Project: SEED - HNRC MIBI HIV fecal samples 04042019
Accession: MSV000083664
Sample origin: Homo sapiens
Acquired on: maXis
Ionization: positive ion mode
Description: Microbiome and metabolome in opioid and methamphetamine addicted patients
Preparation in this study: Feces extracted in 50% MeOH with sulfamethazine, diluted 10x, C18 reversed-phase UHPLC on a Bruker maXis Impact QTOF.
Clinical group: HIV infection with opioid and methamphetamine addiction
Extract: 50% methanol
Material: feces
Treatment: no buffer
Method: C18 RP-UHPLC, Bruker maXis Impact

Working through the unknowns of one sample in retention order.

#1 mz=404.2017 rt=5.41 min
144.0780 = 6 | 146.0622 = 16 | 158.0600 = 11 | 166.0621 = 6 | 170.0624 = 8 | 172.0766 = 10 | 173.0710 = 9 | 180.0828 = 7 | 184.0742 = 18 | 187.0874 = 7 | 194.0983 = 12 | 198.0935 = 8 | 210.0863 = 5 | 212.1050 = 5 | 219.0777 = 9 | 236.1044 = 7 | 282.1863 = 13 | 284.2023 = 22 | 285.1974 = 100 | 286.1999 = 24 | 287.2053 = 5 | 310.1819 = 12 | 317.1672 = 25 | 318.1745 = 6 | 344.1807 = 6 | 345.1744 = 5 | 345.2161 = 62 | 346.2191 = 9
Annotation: Formula candidates: C21H30N3O3S+, score 0.25. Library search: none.

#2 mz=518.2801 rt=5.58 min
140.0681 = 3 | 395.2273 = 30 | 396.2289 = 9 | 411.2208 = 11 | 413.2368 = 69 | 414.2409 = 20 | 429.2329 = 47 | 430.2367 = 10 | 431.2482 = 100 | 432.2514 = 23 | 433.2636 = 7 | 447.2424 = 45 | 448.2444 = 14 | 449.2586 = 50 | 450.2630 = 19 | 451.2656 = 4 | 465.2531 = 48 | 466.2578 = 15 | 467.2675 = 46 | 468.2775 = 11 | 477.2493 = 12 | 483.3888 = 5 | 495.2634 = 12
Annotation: Formula candidates: C29H41KN3O3+, score 0.45. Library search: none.

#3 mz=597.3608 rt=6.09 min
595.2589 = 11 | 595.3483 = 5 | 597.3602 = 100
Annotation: Tentative composition C32H49N6O3S+. Another ion of the same compound would help confirm this.

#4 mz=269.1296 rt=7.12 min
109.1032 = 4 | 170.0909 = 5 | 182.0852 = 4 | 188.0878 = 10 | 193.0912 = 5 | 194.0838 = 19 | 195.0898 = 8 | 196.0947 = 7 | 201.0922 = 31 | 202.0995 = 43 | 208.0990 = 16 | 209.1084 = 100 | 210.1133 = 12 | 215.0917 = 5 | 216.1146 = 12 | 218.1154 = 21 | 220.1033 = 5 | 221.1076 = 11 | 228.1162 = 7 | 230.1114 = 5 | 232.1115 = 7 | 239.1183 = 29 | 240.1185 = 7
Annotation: Precursor loses CH2O to 239.1183, C2H4O2 to 209.1084. Formula candidates: C16H17N2O2+, score 0.85. If right, neutral C16H16N2O2, [M+H]+. Assuming C16H17N2O2+: peaks explained: 239.1183 C15H15N2O+, 221.1076 C15H13N2+, 209.1084 C14H13N2+, 201.0922 C13H13O2+. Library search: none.

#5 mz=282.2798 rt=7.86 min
67.0548 = 13 C5H7+ | 69.0706 = 33 C5H9+ | 79.0557 = 30 C6H7+ | 81.0713 = 25 C6H9+ | 83.0863 = 100 C6H11+ | 86.0610 = 21 C4H8NO+ | 86.0963 = 16 C5H12N+ | 93.0710 = 57 C7H9+ | 95.0858 = 58 C7H11+ | 97.0663 = 51 C6H9O+ | 97.1016 = 97 C7H13+ | 100.0759 = 60 C5H10NO+ | 107.0859 = 52 C8H11+ | 109.1019 = 36 C8H13+ | 111.0808 = 51 C7H11O+ | 111.1183 = 29 C8H15+ | 114.0901 = 25 | 121.1018 = 60 C9H13+ | 125.0993 = 18 | 128.1071 = 16 C7H14NO+ | 135.1176 = 59 C10H15+ | 139.1119 = 27 C9H15O+ | 149.1331 = 26 C11H17+ | 153.1271 = 15 C10H17O+ | 240.2702 = 40 C16H34N+ (loss of C2H2O) | 247.2412 = 21 C18H31+ (loss of H2O + NH3) | 265.2549 = 24 C18H33O+ (loss of NH3) | 282.2806 = 32 C18H36NO+ precursor
Annotation: Tentatively the lipid FA 18:1 amide (C18H35NO, [M+H]+).
